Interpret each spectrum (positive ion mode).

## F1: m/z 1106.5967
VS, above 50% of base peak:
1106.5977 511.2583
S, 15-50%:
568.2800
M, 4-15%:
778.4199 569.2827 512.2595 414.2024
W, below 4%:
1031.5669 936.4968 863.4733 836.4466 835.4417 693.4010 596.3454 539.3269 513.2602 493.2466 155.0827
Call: C46H84N13O18+; most likely C23H40N6O9 as [2M+NH4]+. No structure assigned. This ion alone may not settle the call. RT = 200 s.
Assigned peaks: 1031.5669 C44H79N12O16+ (C2H5NO2 lost); 1106.5977 precursor

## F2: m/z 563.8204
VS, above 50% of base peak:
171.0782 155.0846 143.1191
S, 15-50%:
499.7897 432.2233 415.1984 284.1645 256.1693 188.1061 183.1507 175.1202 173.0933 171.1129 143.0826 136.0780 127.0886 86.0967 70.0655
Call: Low-mass fragments fit 86.0967 C5H12N+, 70.0655 C4H8N+. RT = 200 s

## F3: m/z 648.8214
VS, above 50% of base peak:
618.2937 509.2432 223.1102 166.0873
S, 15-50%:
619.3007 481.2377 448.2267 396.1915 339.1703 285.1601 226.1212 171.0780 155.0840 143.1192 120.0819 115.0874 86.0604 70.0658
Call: Low-mass fragments fit 143.1192 C7H15N2O+, 115.0874 C5H11N2O+, 86.0604 C4H8NO+, 70.0658 C4H8N+. RT = 200 s

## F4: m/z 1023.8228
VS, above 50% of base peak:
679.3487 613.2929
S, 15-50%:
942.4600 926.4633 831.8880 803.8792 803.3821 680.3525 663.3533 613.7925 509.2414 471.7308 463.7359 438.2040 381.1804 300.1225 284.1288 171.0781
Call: Unassigned. RT = 201 s

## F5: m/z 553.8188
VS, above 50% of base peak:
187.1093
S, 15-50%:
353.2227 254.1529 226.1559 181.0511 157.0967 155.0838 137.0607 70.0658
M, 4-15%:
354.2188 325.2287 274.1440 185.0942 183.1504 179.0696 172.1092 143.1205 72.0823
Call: Low-mass fragments fit 72.0823 C4H10N+, 70.0658 C4H8N+. RT = 203 s

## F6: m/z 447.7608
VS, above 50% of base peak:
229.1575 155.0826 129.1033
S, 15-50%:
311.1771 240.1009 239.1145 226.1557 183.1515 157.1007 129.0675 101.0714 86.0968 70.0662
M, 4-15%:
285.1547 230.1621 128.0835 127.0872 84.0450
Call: Low-mass fragments fit 101.0714 C4H9N2O+, 86.0968 C5H12N+, 84.0450 C4H6NO+, 70.0662 C4H8N+. RT = 205 s

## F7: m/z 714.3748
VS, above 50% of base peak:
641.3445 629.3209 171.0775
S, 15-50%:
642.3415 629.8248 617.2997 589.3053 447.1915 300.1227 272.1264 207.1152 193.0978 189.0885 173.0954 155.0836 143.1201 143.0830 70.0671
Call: Unknown. RT = 208 s

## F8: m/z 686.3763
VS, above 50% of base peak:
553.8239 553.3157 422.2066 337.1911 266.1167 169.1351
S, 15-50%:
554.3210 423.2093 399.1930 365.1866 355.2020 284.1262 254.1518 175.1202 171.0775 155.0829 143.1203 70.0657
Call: Low-mass fragments fit 169.1351 C9H17N2O+, 70.0657 C4H8N+. RT = 208 s

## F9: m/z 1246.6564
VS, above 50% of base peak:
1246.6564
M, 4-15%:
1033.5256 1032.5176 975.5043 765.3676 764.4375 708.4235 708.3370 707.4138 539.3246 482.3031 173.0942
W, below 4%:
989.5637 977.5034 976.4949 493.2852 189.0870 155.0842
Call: Unknown. RT = 210 s

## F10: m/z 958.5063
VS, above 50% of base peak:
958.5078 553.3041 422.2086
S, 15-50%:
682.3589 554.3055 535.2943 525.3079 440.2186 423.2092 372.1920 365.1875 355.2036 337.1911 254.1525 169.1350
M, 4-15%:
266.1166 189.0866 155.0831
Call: Low-mass fragments fit 169.1350 C9H17N2O+. RT = 216 s

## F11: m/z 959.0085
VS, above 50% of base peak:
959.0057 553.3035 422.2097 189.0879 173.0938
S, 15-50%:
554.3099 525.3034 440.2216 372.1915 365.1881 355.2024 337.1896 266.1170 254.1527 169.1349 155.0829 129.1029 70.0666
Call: Low-mass fragments fit 70.0666 C4H8N+. RT = 218 s

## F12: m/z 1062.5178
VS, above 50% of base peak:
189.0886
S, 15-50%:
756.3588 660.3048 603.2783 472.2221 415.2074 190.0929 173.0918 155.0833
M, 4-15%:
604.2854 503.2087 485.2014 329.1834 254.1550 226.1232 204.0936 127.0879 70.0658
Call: Low-mass fragments fit 70.0658 C4H8N+. RT = 218 s

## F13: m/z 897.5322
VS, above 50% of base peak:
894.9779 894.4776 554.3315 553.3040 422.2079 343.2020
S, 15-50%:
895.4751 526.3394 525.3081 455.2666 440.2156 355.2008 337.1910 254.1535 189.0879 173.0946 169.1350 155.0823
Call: Low-mass fragments fit 169.1350 C9H17N2O+. RT = 218 s

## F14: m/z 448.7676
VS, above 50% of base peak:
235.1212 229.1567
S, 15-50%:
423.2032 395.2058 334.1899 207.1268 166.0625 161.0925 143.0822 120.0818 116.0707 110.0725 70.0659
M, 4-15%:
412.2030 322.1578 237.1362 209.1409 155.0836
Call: Low-mass fragments fit 116.0707 C5H10NO2+, 70.0659 C4H8N+. RT = 218 s

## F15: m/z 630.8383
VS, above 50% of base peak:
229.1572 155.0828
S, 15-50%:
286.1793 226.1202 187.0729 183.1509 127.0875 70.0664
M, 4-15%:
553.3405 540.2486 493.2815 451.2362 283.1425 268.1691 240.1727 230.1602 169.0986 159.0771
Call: Low-mass fragments fit 70.0664 C4H8N+. RT = 219 s

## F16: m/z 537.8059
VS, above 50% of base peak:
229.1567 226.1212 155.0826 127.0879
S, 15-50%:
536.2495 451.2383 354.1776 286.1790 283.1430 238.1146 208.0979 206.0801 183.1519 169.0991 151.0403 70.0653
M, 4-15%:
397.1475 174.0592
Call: Low-mass fragments fit 127.0879 C6H11N2O+, 70.0653 C4H8N+. RT = 220 s

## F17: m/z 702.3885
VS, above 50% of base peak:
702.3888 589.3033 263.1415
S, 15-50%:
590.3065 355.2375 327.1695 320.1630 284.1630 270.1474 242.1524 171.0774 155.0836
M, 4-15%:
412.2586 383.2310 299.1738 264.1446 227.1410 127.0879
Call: No confident match or formula. RT = 221 s

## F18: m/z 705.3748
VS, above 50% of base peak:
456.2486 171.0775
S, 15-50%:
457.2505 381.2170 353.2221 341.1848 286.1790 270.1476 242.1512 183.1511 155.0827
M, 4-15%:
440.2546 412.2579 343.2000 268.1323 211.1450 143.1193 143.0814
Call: Low-mass fragments fit 143.1193 C7H15N2O+. RT = 222 s

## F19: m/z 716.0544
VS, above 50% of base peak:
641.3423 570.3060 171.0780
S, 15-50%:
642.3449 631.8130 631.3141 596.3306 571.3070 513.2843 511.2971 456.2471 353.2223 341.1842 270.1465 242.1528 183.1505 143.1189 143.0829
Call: No annotation. RT = 223 s

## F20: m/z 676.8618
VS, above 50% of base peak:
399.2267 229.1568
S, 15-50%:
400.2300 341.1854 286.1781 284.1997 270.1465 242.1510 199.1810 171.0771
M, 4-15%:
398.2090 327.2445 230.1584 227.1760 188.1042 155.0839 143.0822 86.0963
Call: Low-mass fragments fit 86.0963 C5H12N+. RT = 226 s

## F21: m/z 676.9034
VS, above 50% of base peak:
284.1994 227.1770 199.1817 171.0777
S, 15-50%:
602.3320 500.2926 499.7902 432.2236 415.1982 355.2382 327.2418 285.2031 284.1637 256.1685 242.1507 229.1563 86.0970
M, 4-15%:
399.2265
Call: Low-mass fragments fit 86.0970 C5H12N+. RT = 227 s

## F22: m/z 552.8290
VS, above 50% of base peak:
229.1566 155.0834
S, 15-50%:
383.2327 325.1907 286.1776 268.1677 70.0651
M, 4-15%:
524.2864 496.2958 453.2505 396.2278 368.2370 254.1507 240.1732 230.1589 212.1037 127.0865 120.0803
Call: Low-mass fragments fit 70.0651 C4H8N+. RT = 234 s

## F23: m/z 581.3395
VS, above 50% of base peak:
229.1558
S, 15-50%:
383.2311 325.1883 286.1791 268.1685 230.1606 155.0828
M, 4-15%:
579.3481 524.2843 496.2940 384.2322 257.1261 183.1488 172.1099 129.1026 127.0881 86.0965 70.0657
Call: Low-mass fragments fit 127.0881 C6H11N2O+, 86.0965 C5H12N+, 70.0657 C4H8N+. RT = 237 s

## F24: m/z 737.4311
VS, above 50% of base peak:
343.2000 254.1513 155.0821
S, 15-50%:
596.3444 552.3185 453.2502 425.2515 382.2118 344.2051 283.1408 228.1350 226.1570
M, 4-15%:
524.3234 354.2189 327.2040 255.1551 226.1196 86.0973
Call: Low-mass fragments fit 86.0973 C5H12N+. RT = 242 s

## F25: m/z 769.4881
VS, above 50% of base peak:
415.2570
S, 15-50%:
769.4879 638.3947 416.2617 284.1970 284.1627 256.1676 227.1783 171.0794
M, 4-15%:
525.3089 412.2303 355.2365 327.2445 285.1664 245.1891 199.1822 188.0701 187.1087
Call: C36H65N8O10+; most likely C36H64N8O10 as [M+H]+. No structure assigned. RT = 242 s.
Assigned peaks: 171.0794 C12H11O+; 187.1087 C8H15N2O3+; 188.0701 C11H10NO2+; 199.1822 C11H23N2O+; 227.1783 C17H23+; 245.1891 C17H25O+; 284.1970 C14H26N3O3+; 769.4879 precursor

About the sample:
Organism or sample type: Acinonyx jubatus
Instrument: maXis
Time: Day 4
Material: feces
Method: C18 positive ESI maXis
Health: unhealthy
Dataset: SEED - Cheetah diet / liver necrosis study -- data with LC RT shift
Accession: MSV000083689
